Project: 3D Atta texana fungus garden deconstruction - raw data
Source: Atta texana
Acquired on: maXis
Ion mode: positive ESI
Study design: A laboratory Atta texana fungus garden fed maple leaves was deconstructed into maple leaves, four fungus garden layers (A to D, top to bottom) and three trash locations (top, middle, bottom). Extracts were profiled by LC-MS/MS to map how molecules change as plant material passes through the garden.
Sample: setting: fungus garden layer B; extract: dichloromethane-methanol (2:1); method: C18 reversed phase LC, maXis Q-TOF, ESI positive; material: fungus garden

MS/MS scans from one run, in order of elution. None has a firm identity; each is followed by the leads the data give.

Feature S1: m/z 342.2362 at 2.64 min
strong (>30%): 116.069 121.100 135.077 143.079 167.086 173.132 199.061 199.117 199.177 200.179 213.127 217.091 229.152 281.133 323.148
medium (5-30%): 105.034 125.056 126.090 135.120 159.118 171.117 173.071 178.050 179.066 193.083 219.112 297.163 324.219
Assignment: Ion formula C17H32N3O4+; adduct and structure open. A better scan would help confirm this.

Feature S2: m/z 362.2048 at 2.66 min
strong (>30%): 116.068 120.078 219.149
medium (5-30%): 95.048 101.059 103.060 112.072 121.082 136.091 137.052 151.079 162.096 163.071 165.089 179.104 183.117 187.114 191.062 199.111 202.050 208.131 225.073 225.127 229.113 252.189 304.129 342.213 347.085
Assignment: C19H28N3O4+; most likely C19H27N3O4 as [M+H]+. No structure assigned. A better scan would help confirm this. (p = 0.76).
Peak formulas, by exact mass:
- 304.129 C15H18N3O4+ loss of C4H10
- 225.127 C16H17O+
- 219.149 C13H19N2O+
- 202.050 C11H8NO3+
- 199.111 C14H15O+
- 183.117 C14H15+
- 163.071 C5H11N2O4+
- 120.078 C3H10N3O2+
- 101.059 C5H9O2+
- 95.048 C6H7O+
Ranked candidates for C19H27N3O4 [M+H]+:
- Phe-Val-Pro, CC(C)C(NC(=O)C(N)Cc1ccccc1)C(=O)N1CCCC1C(=O)O, p=0.16
- Val-Phe-Pro, CC(C)C(N)C(=O)NC(Cc1ccccc1)C(=O)N1CCCC1C(=O)O, p=0.11
- something else, p=0.73

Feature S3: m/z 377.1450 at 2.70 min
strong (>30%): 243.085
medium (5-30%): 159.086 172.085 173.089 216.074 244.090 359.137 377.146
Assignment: [M+H]+ of C17H20N4O6, probably Riboflavin, Cc1cc2nc3c(=O)[nH]c(=O)nc-3n(CC(O)C(O)C(O)CO)c2cc1C. Likely class: Pteridines and derivatives. (p = 0.89).
Peak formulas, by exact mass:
- 377.146 C17H21N4O6+ precursor
- 243.085 C11H15O6+
- 216.074 C8H12N2O5+•
Ranked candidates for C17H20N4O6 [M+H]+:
- Riboflavin, Cc1cc2nc3c(=O)[nH]c(=O)nc-3n(CC(O)C(O)C(O)CO)c2cc1C, p=0.89
- something else, p=0.11

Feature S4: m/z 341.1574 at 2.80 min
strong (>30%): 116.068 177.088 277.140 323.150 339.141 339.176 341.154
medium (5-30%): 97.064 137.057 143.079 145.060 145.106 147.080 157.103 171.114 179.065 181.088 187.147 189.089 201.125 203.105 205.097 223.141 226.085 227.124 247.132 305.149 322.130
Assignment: Ion formula probably C15H26NaO7+. This ion alone may not settle the call.

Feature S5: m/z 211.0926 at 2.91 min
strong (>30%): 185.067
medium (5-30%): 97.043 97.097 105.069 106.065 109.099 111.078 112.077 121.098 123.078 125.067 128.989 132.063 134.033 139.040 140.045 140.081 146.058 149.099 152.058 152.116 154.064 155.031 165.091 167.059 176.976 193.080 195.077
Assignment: Ion formula probably C9H16NaO4+. A better scan would help confirm this. Much of the strong signal is not assigned to this ion.

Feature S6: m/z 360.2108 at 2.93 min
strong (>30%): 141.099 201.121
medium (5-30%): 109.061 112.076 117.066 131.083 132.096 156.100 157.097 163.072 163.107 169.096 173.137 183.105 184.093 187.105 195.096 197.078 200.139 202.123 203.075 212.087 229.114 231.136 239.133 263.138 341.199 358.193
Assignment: Ion formula probably C16H30N3O6+. A better scan would help confirm this.

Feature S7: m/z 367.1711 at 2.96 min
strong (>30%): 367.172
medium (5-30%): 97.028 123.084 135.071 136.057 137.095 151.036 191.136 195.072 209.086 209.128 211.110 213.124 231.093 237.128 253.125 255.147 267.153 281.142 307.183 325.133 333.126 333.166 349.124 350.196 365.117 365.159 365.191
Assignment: Ion formula probably C17H28NaO7+. A better scan would help confirm this.

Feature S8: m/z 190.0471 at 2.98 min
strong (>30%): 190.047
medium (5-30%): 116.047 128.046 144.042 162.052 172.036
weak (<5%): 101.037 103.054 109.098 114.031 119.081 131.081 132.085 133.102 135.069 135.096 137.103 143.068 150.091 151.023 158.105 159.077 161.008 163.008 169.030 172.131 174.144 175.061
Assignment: Ion formula probably C8H9NNaO3+. A better scan would help confirm this. (p = 0.84).
Peak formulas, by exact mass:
- 190.047 C8H9NNaO3+ precursor
- 172.036 C8H7NNaO2+ loss of H2O
- 162.052 C7H9NNaO2+ loss of CO
- 144.042 C7H7NNaO+ loss of CH2O2
- 116.047 C6H7NNa+ loss of C2H2O3
- 114.031 C6H5NNa+ loss of C2H4O3
- 103.054 C8H7+ loss of H2NNaO3
Ranked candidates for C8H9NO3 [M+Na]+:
- Glycin, O=C(O)CNc1ccc(O)cc1, p=0.34
- something else, p=0.66

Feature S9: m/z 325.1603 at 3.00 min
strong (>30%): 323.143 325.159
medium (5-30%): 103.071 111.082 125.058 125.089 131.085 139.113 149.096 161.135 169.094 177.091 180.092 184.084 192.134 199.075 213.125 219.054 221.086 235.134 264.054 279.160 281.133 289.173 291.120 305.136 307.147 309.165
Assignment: Fragments with one fitting formula: 149.096 C10H13O+, 131.085 C10H11+.

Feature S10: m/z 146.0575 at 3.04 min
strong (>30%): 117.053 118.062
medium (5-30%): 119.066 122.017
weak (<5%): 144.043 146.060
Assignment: Ion formula probably C7H9NNaO+. The call may need more than this one scan. (p = 0.65).
Peak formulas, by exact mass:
- 118.062 C6H9NNa+ loss of CO

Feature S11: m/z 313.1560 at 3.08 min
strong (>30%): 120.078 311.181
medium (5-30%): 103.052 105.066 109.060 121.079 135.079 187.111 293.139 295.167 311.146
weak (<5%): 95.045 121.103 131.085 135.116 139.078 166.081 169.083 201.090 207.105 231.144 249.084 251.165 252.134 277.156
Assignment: Ion formula probably C18H21N2O3+. A better scan would help confirm this.

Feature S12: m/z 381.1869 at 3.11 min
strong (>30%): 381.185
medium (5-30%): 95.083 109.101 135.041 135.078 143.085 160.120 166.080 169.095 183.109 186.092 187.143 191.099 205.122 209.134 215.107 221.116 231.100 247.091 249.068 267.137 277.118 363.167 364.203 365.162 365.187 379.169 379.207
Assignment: Fragments with one fitting formula: 143.085 C11H11+, 109.101 C8H13+.

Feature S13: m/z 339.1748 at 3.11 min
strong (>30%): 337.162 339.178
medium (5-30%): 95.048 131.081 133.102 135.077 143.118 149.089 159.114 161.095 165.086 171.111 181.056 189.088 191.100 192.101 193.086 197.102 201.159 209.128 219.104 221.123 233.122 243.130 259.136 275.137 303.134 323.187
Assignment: Fragments with one fitting formula: 143.118 C7H15N2O+, 131.081 C5H11N2O2+.

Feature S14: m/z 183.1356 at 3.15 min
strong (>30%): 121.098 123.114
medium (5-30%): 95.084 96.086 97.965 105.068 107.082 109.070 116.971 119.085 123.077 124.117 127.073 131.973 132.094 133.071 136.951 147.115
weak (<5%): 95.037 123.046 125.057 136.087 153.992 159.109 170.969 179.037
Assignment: Losses from the precursor: C2H4O2 to 123.114.

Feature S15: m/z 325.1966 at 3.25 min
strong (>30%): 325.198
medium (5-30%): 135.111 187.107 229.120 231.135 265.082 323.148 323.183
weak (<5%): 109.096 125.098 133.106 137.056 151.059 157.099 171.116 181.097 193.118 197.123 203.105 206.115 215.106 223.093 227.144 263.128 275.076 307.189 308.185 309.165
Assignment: Ion formula probably C16H30NaO5+. A better scan would help confirm this.

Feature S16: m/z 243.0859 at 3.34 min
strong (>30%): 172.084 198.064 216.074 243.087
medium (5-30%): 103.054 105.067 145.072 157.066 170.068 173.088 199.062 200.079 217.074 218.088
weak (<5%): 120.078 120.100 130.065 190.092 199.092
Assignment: Ion formula probably C12H11N4O2+. A better scan would help confirm this. Much of the strong signal is not assigned to this ion.

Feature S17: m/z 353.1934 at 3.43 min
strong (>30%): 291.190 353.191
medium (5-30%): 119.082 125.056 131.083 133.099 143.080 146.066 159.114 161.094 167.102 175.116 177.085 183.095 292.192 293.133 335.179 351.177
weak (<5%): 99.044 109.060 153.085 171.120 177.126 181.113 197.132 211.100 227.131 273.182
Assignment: Ion formula probably C17H30NaO6+. A better scan would help confirm this. Much of the strong signal is not assigned to this ion.

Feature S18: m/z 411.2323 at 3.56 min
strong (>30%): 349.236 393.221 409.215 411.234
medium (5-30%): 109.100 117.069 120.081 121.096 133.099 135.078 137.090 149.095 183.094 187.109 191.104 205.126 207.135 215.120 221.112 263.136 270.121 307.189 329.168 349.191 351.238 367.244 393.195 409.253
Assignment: Losses from the precursor: H2O to 393.221, CO2 to 367.244. Fragments with one fitting formula: 121.096 C4H13N2O2+, 120.081 C8H10N+.

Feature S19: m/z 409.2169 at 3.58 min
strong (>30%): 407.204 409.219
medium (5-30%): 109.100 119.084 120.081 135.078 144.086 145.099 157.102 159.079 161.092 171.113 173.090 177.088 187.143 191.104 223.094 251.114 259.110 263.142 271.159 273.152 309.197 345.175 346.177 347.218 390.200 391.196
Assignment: Fragments with one fitting formula: 161.092 C6H13N2O3+, 157.102 C12H13+, 120.081 C8H10N+.
